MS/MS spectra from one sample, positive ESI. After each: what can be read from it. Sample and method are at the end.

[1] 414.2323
85.0286=1000 (C4H5O2+);86.0680=36;91.0389=36;93.9610=34;97.0286=556 (C5H5O2+);109.0285=74 (C6H5O2+);115.0389=295 (C5H7O3+);121.0284=200 (C7H5O2+);127.0390=500 (C6H7O3+);133.0495=338 (C5H9O4+);145.0497=729 (C6H9O4+);163.0602=150 (C6H11O5+);207.1590=126 (C10H23O4+);217.1237=46;241.0717=56;252.0889=63;252.1261=54;259.0819=124
-> C17H36NO10+; most likely C17H32O10 as [M+NH4]+. No structure assigned. A better scan would help confirm this. Retention time: 144 s.

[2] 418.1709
85.0286=29;91.0755=1000 (C4H11O2+);107.0492=28;149.0235=795 (C8H5O3+);193.1224=21;221.0814=283 (C12H13O4+);221.1172=21;239.0921=70 (C12H15O5+)
-> C18H28NO10+; most likely C18H24O10 as [M+NH4]+. No structure assigned. Retention time: 146 s.

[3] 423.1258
261.0725=48 (C12H14NaO5+);261.1112=73;275.1101=1000 (C10H20NaO7+);423.1244=906 (precursor)
-> C18H24NaO10+; most likely C18H24O10 as [M+Na]+. No structure assigned. Another ion of the same compound would help confirm this. Retention time: 147 s.

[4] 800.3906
97.0649=99 (C6H9O+);111.0805=583 (C7H11O+);122.0271=123 (C3H8NO2S+);123.0805=160 (C8H11O+);139.0754=230 (C8H11O2+);165.0911=171 (C10H13O2+);183.1170=104 (C14H15+);187.1119=97 (C13H15O+);189.1275=109 (C13H17O+);283.1694=86 (C19H23O2+);315.1961=84 (C20H27O3+);323.2003=92 (C22H27O2+);341.2117=103 (C22H29O3+);369.2064=246 (C23H29O4+);387.2169=210 (C23H31O5+);481.2952=431 (C30H41O5+);499.3057=1000 (C30H43O6+);638.3364=133 (C33H52NO9S+)
-> C39H62NO14S+; most likely C39H61NO14S as [M+H]+. No structure assigned. Likely class: Steroids and steroid derivatives. Retention time: 161 s.
Structure candidates for C39H61NO14S [M+H]+, most likely first: CC1(C)C(=O)C(OC2OC(CO)C(O)C(O)C2O)CC2C1=CCC1C2(C)C(=O)CC2(C)C(C(C)(O)C(=O)CC(SCC(N)C(=O)O)C(C)(C)O)C(O)CC12C (in silico): 0.14; not listed: 0.86

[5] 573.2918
133.0112=14;295.3459=14;333.0795=560 (C11H18NaO10+);335.0953=261 (C11H20NaO10+);573.2902=1000 (precursor)
-> Tentative composition C26H46NaO12+. A better scan would help confirm this. Retention time: 165 s.

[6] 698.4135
95.0494=196 (C6H7O+);97.0651=207 (C6H9O+);109.1012=98 (C8H13+);111.0807=521 (C7H11O+);113.0599=95 (C6H9O2+);123.0806=207 (C8H11O+);137.0959=284 (C9H13O+);139.0752=312 (C8H11O2+);151.1115=153 (C10H15O+);159.1171=228 (C12H15+);165.0910=258 (C10H13O2+);171.1172=185 (C13H15+);177.1277=160 (C12H17O+);195.1384=159 (C12H19O2+);447.2898=207;465.3002=401;483.3107=971;501.3214=1000 (C30H45O6+)
-> [M+NH4]+ of C36H56O12; a weak lead is CC(C)(O)C=CC(=O)C(C)(O)C1C(O)CC2(C)C3CC=C4C(CC(OC5OC(CO)C(O)C(O)C5O)C(O)C4(C)C)C3(C)C(=O)CC12C or something close to it. Likely class: Steroids and steroid derivatives. Retention time: 168 s.

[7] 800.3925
111.0806=536 (C7H11O+);122.0270=154 (C3H8NO2S+);123.0808=58 (C8H11O+);137.0960=57 (C9H13O+);139.0757=200 (C8H11O2+);159.1170=45 (C12H15+);165.0910=66 (C10H13O2+);187.1119=52 (C13H15O+);189.1266=62;283.1694=52 (C19H23O2+);315.1945=58 (C20H27O3+);369.2060=175 (C23H29O4+);387.2184=190 (C23H31O5+);463.2836=57 (C30H39O4+);481.2942=356 (C30H41O5+);499.3058=1000 (C30H43O6+);638.3337=45;661.3586=141 (C36H53O11+)
-> C39H62NO14S+; most likely C39H61NO14S as [M+H]+. No structure assigned. Likely class: Steroids and steroid derivatives. Retention time: 169 s.
Structure candidates for C39H61NO14S [M+H]+, most likely first: CC1(C)C(=O)C(OC2OC(CO)C(O)C(O)C2O)CC2C1=CCC1C2(C)C(=O)CC2(C)C(C(C)(O)C(=O)CC(SCC(N)C(=O)O)C(C)(C)O)C(O)CC12C (in silico): 0.14; not listed: 0.86

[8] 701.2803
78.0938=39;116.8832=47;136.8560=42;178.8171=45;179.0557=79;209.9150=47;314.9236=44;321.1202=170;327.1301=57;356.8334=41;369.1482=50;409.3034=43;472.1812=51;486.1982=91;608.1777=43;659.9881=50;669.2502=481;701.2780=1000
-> Ion formula C35H42N4NaO10+; adduct and structure open. A better scan would help confirm this. Retention time: 170 s.

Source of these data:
Sample origin: Cucumis melo
Mass spectrometer: Q Exactive
Sample: material: root; treatment: Pseudomonas 1606
Data set: bacterized plants
Accession: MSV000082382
